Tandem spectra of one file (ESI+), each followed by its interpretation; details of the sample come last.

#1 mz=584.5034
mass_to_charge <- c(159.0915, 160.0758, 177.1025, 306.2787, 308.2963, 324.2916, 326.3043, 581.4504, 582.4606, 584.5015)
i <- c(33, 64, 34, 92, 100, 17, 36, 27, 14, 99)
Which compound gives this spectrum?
Tentative composition C36H67NNaO3+. Another ion of the same compound would help confirm this. Retention time: 11.9 min.
Fragment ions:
160.0758 C10H10NO+
306.2787 C18H37NNaO+
308.2963 C20H38NO+
324.2916 C20H38NO2+
584.5015 precursor

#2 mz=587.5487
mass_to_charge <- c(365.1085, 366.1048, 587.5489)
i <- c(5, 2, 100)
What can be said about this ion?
Composition C36H72N2NaO2+; not identified further. Another ion of the same compound would help confirm this. Retention time: 13.1 min.

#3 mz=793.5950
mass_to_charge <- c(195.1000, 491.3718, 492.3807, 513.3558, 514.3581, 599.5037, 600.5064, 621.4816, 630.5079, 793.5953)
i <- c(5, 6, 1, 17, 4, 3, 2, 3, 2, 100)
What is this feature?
Likely formula C48H82O7 ([M+Na]+, ion C48H82NaO7+). Retention time: 12.4 min.
Fragment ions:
195.1000 C9H16NaO3+
491.3718 C28H52NaO5+
513.3558 C30H50NaO5+
793.5953 precursor

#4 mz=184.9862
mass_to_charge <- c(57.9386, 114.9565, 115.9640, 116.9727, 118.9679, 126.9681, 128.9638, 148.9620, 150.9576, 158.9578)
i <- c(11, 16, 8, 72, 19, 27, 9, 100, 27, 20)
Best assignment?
Likely inorganic or metal-containing ion. Retention time: 13.2 min.

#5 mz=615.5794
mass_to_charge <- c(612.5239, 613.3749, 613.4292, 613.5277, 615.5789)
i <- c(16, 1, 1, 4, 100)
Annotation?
Likely inorganic or metal-containing ion. Retention time: 11.9 min.

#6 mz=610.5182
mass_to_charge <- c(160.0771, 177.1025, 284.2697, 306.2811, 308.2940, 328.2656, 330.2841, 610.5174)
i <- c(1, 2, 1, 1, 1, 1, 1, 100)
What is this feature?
Likely formula C38H69NO3 ([M+Na]+, ion C38H69NNaO3+). Another ion of the same compound would help confirm this. Retention time: 11.9 min.
Fragment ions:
160.0771 C10H10NO+
306.2811 C20H36NO+
308.2940 C18H39NNaO+
328.2656 C22H34NO+
610.5174 precursor

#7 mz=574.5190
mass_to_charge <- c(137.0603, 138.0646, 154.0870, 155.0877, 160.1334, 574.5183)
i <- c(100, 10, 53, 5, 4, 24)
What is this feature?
Tentatively CCCCCCCCCCCCCCCCCCCCCCCCCCCCC(=O)NCCc1ccc(O)c(O)c1 or a related isomer (C37H67NO3, [M+H]+). Retention time: 11.9 min.
Fragment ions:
137.0603 C8H9O2+
154.0870 C8H12NO2+
160.1334 C8H18NO2+
574.5183 precursor
Possible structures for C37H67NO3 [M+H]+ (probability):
CCCCCCCCCCCCCCCCCCCCCCCCCCCCC(=O)NCCc1ccc(O)c(O)c1 (53%)
none of these (47%)

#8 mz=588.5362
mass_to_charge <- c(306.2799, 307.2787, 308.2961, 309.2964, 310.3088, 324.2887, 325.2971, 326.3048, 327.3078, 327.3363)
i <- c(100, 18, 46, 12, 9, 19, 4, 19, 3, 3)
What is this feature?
Likely formula C38H69NO3 ([M+H]+, ion C38H70NO3+). Retention time: 11.9 min.
Fragment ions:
306.2799 C20H36NO+
308.2961 C20H38NO+
Possible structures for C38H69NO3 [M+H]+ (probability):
CCCCCC=CCC=CCCCCCCCC(=O)NCCOC(=O)CCCCCCCC=CCCCCCCCC (in silico) (14%)
none of these (86%)

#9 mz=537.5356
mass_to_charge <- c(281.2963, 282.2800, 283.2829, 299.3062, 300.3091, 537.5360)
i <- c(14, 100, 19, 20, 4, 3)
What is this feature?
Tentatively N-[2-(hexadecanoylamino)ethyl]hexadecanamide, CCCCCCCCCCCCCCCC(=O)NCCNC(=O)CCCCCCCCCCCCCCC or a related isomer (C34H68N2O2, [M+H]+). Class: Fatty Acyls. Retention time: 12.0 min.
Fragment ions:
281.2963 C18H37N2+
282.2800 C18H36NO+
299.3062 C18H39N2O+
537.5360 precursor
Possible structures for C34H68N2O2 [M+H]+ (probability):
N-[2-(hexadecanoylamino)ethyl]hexadecanamide, CCCCCCCCCCCCCCCC(=O)NCCNC(=O)CCCCCCCCCCCCCCC (68%)
none of these (32%)

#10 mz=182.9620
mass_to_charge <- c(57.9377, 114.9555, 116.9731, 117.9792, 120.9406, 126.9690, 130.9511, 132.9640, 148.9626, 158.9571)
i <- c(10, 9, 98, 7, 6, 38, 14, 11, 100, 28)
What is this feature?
Likely inorganic or metal-containing ion. Retention time: 13.2 min.

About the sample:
Source given for the study: food metagenome
Mass spectrometer: maXis
Study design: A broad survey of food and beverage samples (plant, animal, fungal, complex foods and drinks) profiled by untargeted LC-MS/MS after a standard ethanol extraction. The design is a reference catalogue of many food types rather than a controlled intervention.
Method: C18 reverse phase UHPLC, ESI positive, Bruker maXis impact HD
Material: Nutrition_bar_or_meal_replacement_bar_NFS
Extract: ethanol-water (19:1)
Food category: food_source_complex
Setting: solid material, frozen
Title: GFOP - Food - Beverage - Data set 1
